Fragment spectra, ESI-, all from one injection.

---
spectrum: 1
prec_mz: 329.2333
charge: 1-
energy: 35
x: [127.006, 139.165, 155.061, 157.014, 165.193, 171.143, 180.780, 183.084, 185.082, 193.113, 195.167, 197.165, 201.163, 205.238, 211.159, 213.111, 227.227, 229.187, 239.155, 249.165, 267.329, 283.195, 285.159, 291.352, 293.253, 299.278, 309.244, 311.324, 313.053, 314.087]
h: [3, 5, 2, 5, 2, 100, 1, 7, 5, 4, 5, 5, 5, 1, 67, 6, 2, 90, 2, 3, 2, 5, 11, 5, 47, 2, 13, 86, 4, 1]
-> Ion formula probably C18H33O5-. Much of the strong signal is not assigned to this ion. Retention time: 62.1 min.

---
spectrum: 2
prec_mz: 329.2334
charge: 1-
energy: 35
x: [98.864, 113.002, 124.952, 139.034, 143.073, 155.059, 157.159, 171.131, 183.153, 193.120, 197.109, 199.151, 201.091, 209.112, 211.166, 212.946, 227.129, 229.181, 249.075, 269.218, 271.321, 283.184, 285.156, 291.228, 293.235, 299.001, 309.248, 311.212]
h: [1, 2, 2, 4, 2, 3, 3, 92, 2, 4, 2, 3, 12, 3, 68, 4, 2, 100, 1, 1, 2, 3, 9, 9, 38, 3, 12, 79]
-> Ion formula probably C18H33O5-. Much of the strong signal is not assigned to this ion. Retention time: 62.1 min.

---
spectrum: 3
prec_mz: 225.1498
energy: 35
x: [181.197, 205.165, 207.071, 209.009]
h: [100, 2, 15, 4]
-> Ion formula probably C13H21O3-. A better scan would help confirm this. Much of the strong signal is not assigned to this ion. Retention time: 62.4 min.

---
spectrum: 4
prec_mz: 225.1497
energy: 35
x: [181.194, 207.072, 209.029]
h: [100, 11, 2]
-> Ion formula probably C13H21O3-. Much of the strong signal is not assigned to this ion. Retention time: 62.4 min.

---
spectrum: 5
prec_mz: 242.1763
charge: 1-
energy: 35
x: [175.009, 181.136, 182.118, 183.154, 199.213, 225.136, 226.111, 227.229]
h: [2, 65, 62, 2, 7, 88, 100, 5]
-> Ion formula probably C13H24NO3-. A better scan would help confirm this. Much of the strong signal is not assigned to this ion. Retention time: 62.4 min.

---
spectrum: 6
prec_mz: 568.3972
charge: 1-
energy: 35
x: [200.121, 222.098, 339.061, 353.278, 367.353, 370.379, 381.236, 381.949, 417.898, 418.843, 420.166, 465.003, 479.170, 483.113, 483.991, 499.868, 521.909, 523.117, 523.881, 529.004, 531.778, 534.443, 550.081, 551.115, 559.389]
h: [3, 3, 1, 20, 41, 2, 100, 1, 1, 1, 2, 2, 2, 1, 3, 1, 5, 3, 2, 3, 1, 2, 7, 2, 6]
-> Ion formula probably C28H59NO8P-. Retention time: 62.7 min.

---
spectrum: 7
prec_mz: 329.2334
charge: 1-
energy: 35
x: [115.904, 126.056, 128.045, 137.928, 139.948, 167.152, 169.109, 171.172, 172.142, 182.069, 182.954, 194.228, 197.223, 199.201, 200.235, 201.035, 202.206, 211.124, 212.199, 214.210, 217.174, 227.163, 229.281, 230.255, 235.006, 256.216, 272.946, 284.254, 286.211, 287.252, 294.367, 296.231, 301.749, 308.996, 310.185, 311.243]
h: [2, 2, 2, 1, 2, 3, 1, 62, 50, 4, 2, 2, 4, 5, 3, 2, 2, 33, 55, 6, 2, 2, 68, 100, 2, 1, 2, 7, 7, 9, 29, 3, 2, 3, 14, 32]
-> Ion formula probably C18H33O5-. A better scan would help confirm this. Much of the strong signal is not assigned to this ion. Retention time: 62.1 min.

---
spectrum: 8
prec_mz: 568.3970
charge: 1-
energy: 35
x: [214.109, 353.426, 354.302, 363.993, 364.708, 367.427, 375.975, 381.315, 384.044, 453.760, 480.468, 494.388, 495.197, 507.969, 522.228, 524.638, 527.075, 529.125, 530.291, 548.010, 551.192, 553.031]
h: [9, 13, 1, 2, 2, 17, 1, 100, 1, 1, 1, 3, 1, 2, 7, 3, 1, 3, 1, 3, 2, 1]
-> Ranked ion formulas (unconfirmed): C28H59NO8P- 0.24; C30H54N3O7- 0.08. Retention time: 62.7 min.

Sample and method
Instrument: LTQ-FT (Thermo Fisher Scientific)
This injection: a blank or control run
Data set: LC-MS analysis of parsley
Repository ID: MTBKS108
